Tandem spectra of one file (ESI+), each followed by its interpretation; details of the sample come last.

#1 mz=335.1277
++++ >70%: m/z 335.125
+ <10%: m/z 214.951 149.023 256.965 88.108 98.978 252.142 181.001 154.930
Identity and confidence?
Tentative composition C19H20NaO4+. Another ion of the same compound would help confirm this. Observed at 3.9 min.

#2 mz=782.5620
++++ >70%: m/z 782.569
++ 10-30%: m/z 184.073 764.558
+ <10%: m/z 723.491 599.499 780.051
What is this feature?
Tentative composition C42H82NNaO8P+. Class: Glycerophospholipids. (p = 0.64). Observed at 4.9 min.
Peaks:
- 723.491 C39H73NaO8P+ (loss of C3H9N)
- 764.558 C42H80NNaO7P+ (loss of H2O)
- 782.569 C42H82NNaO8P+ (precursor)

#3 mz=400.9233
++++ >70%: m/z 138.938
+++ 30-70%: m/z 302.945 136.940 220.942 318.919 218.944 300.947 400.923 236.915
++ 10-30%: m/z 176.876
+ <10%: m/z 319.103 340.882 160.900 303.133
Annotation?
Likely inorganic or metal-containing ion. (p = 0.80). Observed at 0.5 min.

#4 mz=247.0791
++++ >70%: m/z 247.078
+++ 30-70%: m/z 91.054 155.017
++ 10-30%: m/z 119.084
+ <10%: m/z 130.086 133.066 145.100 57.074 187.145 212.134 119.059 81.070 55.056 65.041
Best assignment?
Tentative composition C14H15O2S+. Class: Benzene and substituted derivatives. (p = 0.77). Observed at 0.6 min.
Peaks:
- 81.070 C6H9+
- 91.054 C7H7+
- 119.084 C9H11+
- 133.066 C9H9O+
- 145.100 C11H13+
- 155.017 C7H7O2S+ (loss of C7H8)
- 247.078 C14H15O2S+ (precursor)
Ranked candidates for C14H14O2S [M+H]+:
- 1-methyl-4-(4-methylphenyl)sulfonylbenzene, Cc1ccc(S(=O)(=O)c2ccc(C)cc2)cc1 (38%)
- something else (62%)

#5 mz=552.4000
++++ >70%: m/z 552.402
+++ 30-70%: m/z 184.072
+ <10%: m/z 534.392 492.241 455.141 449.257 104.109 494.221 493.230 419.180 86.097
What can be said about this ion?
Likely the lipid LPC 20:0 (C28H58NO7P, [M+H]+). (p = 0.77). Observed at 3.2 min.
Peaks:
- 184.072 C5H15NO4P+
- 534.392 C28H57NO6P+ (loss of H2O)
- 552.402 C28H59NO7P+ (precursor)

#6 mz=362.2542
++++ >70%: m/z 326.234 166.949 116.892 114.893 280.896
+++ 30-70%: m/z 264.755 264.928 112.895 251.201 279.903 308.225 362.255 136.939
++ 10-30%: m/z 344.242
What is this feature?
Tentative composition C18H36NO6+. This spectrum alone may not be enough to confirm it. Much of the strong signal is not assigned to this ion. Observed at 0.4 min.

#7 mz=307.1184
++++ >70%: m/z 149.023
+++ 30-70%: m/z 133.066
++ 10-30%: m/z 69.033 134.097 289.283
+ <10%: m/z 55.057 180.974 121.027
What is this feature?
Ranked ion formulas (unconfirmed): C17H15N4O2+ (score 0.60, explains 74%). Top candidate: [M+H]+ of C17H14N4O2. Assuming C17H15N4O2+: peaks explained: 133.066 C9H9O+, 69.033 C4H5O+. Observed at 3.0 min.

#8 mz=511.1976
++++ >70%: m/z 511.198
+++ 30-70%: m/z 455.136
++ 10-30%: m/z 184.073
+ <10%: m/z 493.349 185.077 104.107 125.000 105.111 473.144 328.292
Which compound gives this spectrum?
Losses from the precursor: C4H8 to 455.136. By mass alone: 104.107 C5H14NO+. Observed at 2.3 min.

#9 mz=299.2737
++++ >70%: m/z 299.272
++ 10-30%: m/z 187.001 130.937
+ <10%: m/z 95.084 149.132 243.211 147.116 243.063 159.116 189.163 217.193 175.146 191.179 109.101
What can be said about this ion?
Losses from the precursor: C4H8 to 243.211. By mass alone: 149.132 C11H17+. Observed at 4.5 min.

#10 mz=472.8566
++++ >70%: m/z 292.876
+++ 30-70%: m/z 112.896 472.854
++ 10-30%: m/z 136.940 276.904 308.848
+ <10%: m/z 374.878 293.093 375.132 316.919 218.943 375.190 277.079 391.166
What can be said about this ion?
Likely inorganic or metal-containing ion. (p = 0.80). Observed at 0.5 min.

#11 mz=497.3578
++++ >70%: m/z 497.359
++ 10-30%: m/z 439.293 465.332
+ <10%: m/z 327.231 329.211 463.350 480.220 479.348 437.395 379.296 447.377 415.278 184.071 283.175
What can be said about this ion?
Losses from the precursor: H2O to 479.348, CH4O to 465.332. Observed at 3.8 min.

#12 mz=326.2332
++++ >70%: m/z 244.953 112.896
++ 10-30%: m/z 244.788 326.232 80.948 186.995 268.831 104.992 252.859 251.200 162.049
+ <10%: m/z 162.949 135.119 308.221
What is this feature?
Tentative composition C18H32NO4+. Much of the strong signal is not assigned to this ion. Observed at 0.4 min.

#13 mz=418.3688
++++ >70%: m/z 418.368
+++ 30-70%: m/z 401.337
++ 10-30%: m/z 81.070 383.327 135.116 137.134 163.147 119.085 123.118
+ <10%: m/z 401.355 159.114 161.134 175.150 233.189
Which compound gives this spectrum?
By mass alone: 119.085 C9H11+, 81.070 C6H9+. Observed at 3.9 min.

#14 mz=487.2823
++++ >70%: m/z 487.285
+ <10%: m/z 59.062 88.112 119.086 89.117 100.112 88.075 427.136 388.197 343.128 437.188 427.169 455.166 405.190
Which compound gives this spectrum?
By mass alone: 119.086 C9H11+, 100.112 C6H14N+, 88.112 C5H14N+, 88.075 C4H10NO+. Observed at 0.9 min.

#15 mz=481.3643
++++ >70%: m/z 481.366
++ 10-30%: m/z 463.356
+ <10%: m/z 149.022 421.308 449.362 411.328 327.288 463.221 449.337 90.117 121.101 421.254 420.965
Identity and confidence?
Ranked ion formulas (unconfirmed): C30H50NaO3+ (score 0.40, explains 72%). Losses from the precursor: H2O to 463.356, CH4O to 449.337. Observed at 3.8 min.

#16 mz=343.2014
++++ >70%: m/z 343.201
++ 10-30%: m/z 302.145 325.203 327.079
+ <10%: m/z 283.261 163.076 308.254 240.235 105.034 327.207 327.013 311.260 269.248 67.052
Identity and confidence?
Unknown. Observed at 2.4 min.

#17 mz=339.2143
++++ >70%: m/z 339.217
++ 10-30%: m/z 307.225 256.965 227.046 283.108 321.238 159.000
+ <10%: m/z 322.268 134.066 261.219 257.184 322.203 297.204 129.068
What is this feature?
Losses from the precursor: C2H2O to 297.204. Observed at 1.0 min.

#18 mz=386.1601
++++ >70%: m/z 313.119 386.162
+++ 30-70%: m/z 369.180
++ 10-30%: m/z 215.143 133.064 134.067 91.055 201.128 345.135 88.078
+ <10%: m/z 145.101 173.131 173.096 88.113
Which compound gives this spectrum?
By mass alone: 145.101 C11H13+, 88.113 C5H14N+. Observed at 1.0 min.

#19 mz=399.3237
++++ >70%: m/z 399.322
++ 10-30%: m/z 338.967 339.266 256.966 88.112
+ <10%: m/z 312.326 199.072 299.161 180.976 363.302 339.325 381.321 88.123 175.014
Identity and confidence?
Losses from the precursor: 2 H2O to 363.302. By mass alone: 88.112 C5H14N+. Observed at 4.4 min.

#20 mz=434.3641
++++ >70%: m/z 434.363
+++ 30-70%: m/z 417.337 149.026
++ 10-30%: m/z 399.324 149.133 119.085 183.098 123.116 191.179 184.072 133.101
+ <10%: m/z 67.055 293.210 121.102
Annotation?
Tentative composition C27H48NO3+. (p = 0.87). Observed at 3.5 min.
Peaks:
- 67.055 C5H7+
- 119.085 C9H11+
- 121.102 C9H13+
- 123.116 C9H15+
- 133.101 C10H13+
- 149.133 C11H17+
- 191.179 C14H23+
- 293.210 C18H29O3+
- 399.324 C27H43O2+ (loss of H2O + NH3)
- 417.337 C27H45O3+ (loss of NH3)
- 434.363 C27H48NO3+ (precursor)
Ranked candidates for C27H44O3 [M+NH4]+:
- Calcitriol, C=C1C(=CC=C2CCCC3(C)C2CCC3C(C)CCCC(C)(C)O)CC(O)CC1O (30%)
- something else (70%)

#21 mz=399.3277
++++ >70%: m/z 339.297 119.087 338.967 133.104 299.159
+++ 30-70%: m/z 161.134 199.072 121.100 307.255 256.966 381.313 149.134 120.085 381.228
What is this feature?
By mass alone: 149.134 C11H17+, 119.087 C9H11+. Observed at 2.0 min.

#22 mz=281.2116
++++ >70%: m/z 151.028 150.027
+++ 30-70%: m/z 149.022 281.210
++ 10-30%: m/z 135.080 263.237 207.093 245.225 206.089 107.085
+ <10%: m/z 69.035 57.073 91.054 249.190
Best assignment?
Tentative composition C17H29O3+. Much of the strong signal is not assigned to this ion. Observed at 1.1 min.

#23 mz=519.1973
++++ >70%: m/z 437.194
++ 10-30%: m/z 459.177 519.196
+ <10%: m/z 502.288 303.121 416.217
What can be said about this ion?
Ranked ion formulas (unconfirmed): C25H31N2O10+ (score 0.15, explains 86%). Losses from the precursor: C2H4O2 to 459.177. Observed at 0.8 min.

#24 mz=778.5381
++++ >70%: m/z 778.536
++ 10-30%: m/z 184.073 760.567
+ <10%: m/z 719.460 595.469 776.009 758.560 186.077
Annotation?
Likely the lipid PC 36:6 (C44H76NO8P, [M+H]+). (p = 0.81). Observed at 4.5 min.
Peaks:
- 184.073 C5H15NO4P+
- 719.460 C41H68O8P+ (loss of C3H9N)
- 778.536 C44H77NO8P+ (precursor)

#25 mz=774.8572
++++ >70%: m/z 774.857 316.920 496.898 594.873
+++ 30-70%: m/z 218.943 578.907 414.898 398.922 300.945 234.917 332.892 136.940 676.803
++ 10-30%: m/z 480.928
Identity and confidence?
Not annotated. Observed at 0.5 min.

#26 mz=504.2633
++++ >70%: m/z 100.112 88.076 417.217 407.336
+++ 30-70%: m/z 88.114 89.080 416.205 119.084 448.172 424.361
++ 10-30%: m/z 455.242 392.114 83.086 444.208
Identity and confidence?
By mass alone: 100.112 C6H14N+, 88.076 C4H10NO+, 83.086 C6H11+. Observed at 1.0 min.

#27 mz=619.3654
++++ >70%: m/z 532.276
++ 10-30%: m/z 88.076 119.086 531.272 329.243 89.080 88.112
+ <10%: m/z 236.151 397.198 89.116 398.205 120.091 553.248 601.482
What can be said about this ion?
By mass alone: 119.086 C9H11+, 88.112 C5H14N+, 88.076 C4H10NO+. Observed at 3.1 min.

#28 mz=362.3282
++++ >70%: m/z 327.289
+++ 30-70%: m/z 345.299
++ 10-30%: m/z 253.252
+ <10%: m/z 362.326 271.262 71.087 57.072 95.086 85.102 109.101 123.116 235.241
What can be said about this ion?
Likely the lipid MG 17:0 (C20H40O4, [M+NH4]+). (p = 0.83). Observed at 3.1 min.
Peaks:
- 71.087 C5H11+
- 253.252 C17H33O+
- 271.262 C17H35O2+ (loss of C3H9NO2)
- 327.289 C20H39O3+ (loss of H2O + NH3)
- 345.299 C20H41O4+ (loss of NH3)
- 362.326 C20H44NO4+ (precursor)

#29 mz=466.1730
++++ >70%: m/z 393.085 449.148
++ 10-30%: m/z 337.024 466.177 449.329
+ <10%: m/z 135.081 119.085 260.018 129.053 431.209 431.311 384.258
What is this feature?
Ranked ion formulas (unconfirmed): C26H25N3NaO4+ (score 0.20, explains 77%). Losses from the precursor: NH3 to 449.148. By mass alone: 135.081 C9H11O+, 119.085 C9H11+. Observed at 0.6 min.

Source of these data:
Sample origin: Ovis aries
Treatment: gestational BPA
Material: plasma
Dose: low
Project: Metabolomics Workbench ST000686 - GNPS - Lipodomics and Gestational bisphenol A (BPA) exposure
